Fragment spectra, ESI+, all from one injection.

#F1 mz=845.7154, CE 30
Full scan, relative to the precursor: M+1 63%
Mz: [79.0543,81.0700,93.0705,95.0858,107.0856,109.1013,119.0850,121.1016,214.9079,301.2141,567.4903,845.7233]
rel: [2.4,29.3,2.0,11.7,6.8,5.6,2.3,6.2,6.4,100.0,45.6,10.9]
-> Ion formula probably C58H94NaO2+. Another ion of the same compound would help confirm this. Retention time: 10.3 min.
Peak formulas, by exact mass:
  845.7233 C58H94NaO2+ precursor
  301.2141 C18H30NaO2+
  121.1016 C9H13+
  109.1013 C8H13+
  107.0856 C8H11+
  95.0858 C7H11+
  81.0700 C6H9+

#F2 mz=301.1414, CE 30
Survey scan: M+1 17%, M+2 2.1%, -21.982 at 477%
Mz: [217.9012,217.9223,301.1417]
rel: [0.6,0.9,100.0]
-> Composition C16H22NaO4+; not identified further. This scan alone may not settle the call. Retention time: 10.2 min.

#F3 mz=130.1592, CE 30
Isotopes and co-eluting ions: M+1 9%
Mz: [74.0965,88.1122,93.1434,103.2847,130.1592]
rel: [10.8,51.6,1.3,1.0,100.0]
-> Composition C8H20N+; not identified further. Class: Organonitrogen compounds. Retention time: 10.2 min.
Peak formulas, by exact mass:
  130.1592 C8H20N+ precursor
  88.1122 C5H14N+ (loss of C3H6)
  74.0965 C4H12N+ (loss of C4H8)

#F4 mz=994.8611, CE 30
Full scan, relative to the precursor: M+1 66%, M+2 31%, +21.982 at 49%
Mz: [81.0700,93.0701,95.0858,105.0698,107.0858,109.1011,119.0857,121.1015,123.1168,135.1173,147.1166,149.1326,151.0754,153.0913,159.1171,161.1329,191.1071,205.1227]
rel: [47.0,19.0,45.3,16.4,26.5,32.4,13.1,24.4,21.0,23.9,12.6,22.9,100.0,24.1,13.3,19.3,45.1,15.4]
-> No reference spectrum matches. Formula: undetermined. Fragments with one fitting formula: 161.1329 C12H17+, 159.1171 C12H15+, 153.0913 C9H13O2+, 151.0754 C9H11O2+, 149.1326 C11H17+, 147.1166 C11H15+, 135.1173 C10H15+, 123.1168 C9H15+, 121.1015 C9H13+, 119.0857 C9H11+, 109.1011 C8H13+, 107.0858 C8H11+, 105.0698 C8H9+, 95.0858 C7H11+, 93.0701 C7H9+, 81.0700 C6H9+. Retention time: 10.2 min.

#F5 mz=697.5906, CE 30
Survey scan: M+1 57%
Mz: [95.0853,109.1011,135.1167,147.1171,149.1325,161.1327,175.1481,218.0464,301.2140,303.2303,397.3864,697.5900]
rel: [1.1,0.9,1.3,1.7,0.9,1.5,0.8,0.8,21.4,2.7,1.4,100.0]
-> C47H78NaO2+; most likely C47H78O2 as [M+Na]+. No structure assigned. Class: Steroids and steroid derivatives. Retention time: 10.3 min.
Peak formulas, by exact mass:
  697.5900 C47H78NaO2+ precursor
  303.2303 C18H32NaO2+
  301.2140 C18H30NaO2+
  161.1327 C12H17+
  149.1325 C11H17+
  147.1171 C11H15+
  135.1167 C10H15+
  109.1011 C8H13+
  95.0853 C7H11+
Structure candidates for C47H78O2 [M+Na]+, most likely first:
  CCCCCC=CCC=CCC=CCCCCC(=O)OC1CCC2(C)C(=CCC3C2CCC2(C)C(C(C)CCC(CC)C(C)C)CCC32)C1, p=0.30
  none of these, p=0.70

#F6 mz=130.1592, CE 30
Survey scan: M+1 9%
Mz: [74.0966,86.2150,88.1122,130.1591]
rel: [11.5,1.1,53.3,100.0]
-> Composition C8H20N+; not identified further. Class: Organonitrogen compounds. Retention time: 10.3 min.
Peak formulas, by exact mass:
  130.1591 C8H20N+ precursor
  88.1122 C5H14N+ (loss of C3H6)
  74.0966 C4H12N+ (loss of C4H8)

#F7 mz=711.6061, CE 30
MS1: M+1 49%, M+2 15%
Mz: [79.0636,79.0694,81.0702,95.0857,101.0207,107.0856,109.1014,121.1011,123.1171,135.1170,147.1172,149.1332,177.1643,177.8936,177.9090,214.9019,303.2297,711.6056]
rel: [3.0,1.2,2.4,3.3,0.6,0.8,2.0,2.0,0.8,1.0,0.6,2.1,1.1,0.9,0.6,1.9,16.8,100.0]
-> C48H80NaO2+; most likely C48H80O2 as [M+Na]+. No structure assigned. Class: Steroids and steroid derivatives. Another ion of the same compound would help confirm this. Retention time: 10.4 min.
Peak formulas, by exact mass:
  711.6056 C48H80NaO2+ precursor
  303.2297 C18H32NaO2+
  177.1643 C13H21+
  149.1332 C11H17+
  135.1170 C10H15+
  123.1171 C9H15+
  121.1011 C9H13+
  109.1014 C8H13+
  107.0856 C8H11+
  95.0857 C7H11+
  81.0702 C6H9+

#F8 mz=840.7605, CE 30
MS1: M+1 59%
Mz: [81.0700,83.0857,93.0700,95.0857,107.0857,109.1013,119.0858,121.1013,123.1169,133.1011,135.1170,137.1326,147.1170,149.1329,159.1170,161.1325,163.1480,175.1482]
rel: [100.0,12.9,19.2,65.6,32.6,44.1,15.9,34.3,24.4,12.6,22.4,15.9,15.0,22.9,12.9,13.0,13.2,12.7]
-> C58H98NO2+; most likely C58H94O2 as [M+NH4]+. No structure assigned. Retention time: 10.3 min.
Peak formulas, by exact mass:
  175.1482 C13H19+
  163.1480 C12H19+
  161.1325 C12H17+
  159.1170 C12H15+
  149.1329 C11H17+
  147.1170 C11H15+
  137.1326 C10H17+
  135.1170 C10H15+
  133.1011 C10H13+
  123.1169 C9H15+
  121.1013 C9H13+
  119.0858 C9H11+
  109.1013 C8H13+
  107.0857 C8H11+
  95.0857 C7H11+
  93.0700 C7H9+
  83.0857 C6H11+
  81.0700 C6H9+

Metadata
Species: Arabidopsis thaliana
Acquired on: Thermo Q Exactive HF hybrid Orbitrap
Material: plant tissue
Method: lipidomics, CSH C18, positive mode
Data set: Arabidopsis Nit1 knockout metabolomics
Accession: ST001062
